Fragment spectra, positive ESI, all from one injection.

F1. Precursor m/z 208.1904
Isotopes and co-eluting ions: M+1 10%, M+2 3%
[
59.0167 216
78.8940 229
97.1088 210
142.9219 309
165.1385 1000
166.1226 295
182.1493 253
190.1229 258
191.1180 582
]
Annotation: No confident formula. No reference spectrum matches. Retention time: 2539 s.

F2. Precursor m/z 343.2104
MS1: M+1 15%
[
57.0702 149 C4H9+
111.0077 60 C5H3O3+
139.0026 1000
157.0131 954 C6H5O5+ (loss of C12H26O)
]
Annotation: [M+H]+ of C18H30O6; a weak lead is tributyl (Z)-prop-1-ene-1,2,3-tricarboxylate, CCCCOC(=O)C=C(CC(=O)OCCCC)C(=O)OCCCC or something close to it. Confidence 0.53. Retention time: 2541 s.

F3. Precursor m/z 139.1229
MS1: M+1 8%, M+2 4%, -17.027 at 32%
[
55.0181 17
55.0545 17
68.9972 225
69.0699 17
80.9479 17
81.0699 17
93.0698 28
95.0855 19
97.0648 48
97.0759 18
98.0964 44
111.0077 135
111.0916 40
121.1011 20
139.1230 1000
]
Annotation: Tentative composition C8H15N2+. Retention time: 2542 s.

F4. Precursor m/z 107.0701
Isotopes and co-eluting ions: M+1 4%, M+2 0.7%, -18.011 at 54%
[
89.0597 1000 C4H9O2+ (loss of H2O)
]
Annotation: C4H11O3+; most likely C4H10O3 as [M+H]+. No structure assigned. Confidence 0.77. Retention time: 2542 s.
Ranked candidates for C4H10O3 [M+H]+: Diethylene glycol, OCCOCCO (0.41) | 1,2,4-Butanetriol, OCCC(O)CO (0.16) | 3-methoxypropane-1,2-diol, COCC(O)CO (0.10) | none of these (0.33)

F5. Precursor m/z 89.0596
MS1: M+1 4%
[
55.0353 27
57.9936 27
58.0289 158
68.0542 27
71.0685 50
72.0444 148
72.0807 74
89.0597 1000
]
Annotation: The ion is C4H9O2+. This ion alone may not settle the call. Retention time: 2543 s.

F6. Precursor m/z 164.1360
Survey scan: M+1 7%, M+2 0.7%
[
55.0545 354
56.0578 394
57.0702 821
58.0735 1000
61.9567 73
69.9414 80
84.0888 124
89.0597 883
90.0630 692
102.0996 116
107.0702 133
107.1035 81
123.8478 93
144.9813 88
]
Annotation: No confident formula. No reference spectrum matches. Retention time: 2543 s.

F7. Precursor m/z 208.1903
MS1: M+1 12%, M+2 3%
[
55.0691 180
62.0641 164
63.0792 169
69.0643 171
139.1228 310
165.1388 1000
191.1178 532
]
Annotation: No confident formula. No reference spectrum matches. Retention time: 2546 s.

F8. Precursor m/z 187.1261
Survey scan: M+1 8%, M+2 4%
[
83.0854 216 C6H11+ (piece *C1CCCCC1)
88.0215 1000 C3H6NS+ (loss of C6H13N)
105.0482 52 C3H9N2S+ (loss of C6H10)
109.1012 66 C8H13+ (loss of CH6N2S)
142.0684 55 C7H12NS+ (loss of C2H7N)
187.1264 299 C9H19N2S+ precursor
]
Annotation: [M+H]+ of C9H18N2S, probably 3-cyclohexyl-1,1-dimethylthiourea, CN(C)C(=S)NC1CCCCC1. Confidence 0.74. Retention time: 2546 s.
Ranked candidates for C9H18N2S [M+H]+: 3-cyclohexyl-1,1-dimethylthiourea, CN(C)C(=S)NC1CCCCC1 (0.74) | none of these (0.26)

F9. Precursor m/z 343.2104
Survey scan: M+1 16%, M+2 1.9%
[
57.0701 161 C4H9+
111.0076 68 C5H3O3+
139.0026 1000
157.0132 943 C6H5O5+ (loss of C12H26O)
]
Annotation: [M+H]+ of C18H30O6; a weak lead is tributyl (Z)-prop-1-ene-1,2,3-tricarboxylate, CCCCOC(=O)C=C(CC(=O)OCCCC)C(=O)OCCCC or something close to it. Confidence 0.53. Retention time: 2548 s.

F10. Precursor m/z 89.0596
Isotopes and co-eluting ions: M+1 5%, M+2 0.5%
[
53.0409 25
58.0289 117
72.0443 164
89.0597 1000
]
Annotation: Tentative composition C4H9O2+. Retention time: 2550 s.

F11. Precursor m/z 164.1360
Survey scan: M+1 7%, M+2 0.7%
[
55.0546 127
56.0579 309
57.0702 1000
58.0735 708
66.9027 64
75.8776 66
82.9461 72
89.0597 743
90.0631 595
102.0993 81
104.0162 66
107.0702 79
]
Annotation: No confident formula. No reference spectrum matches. Retention time: 2550 s.

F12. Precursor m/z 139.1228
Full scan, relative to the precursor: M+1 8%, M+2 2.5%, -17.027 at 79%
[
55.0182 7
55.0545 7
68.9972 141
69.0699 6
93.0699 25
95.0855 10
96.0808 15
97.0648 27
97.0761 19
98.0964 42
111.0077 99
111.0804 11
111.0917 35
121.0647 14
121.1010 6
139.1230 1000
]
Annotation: Tentative composition C8H15N2+. Retention time: 2551 s.

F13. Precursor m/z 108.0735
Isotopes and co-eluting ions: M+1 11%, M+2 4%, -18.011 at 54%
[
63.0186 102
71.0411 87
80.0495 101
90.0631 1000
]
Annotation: Tentative composition C4H11O3+. The selected precursor is its M+1 isotope peak. Retention time: 2551 s.

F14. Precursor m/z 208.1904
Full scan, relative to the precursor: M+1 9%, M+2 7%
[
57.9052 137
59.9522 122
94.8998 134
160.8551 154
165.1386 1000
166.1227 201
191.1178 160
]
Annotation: No confident formula. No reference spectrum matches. Retention time: 2554 s.

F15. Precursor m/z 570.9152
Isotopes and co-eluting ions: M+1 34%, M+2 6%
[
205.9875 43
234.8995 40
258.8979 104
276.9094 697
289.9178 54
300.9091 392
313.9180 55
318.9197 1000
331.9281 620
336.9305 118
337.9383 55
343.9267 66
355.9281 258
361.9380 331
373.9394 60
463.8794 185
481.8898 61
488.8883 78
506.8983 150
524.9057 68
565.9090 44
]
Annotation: Reads as inorganic or metal-containing ion. Confidence 0.80. Retention time: 2554 s.

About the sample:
Source: Mus musculus
Instrument: Thermo Exactive Plus Orbitrap
Genotype: wild type
Time: 9 h
Treatment: cystine starvation
Method: HILIC, positive mode
Material: bone marrow-derived macrophages
Sample: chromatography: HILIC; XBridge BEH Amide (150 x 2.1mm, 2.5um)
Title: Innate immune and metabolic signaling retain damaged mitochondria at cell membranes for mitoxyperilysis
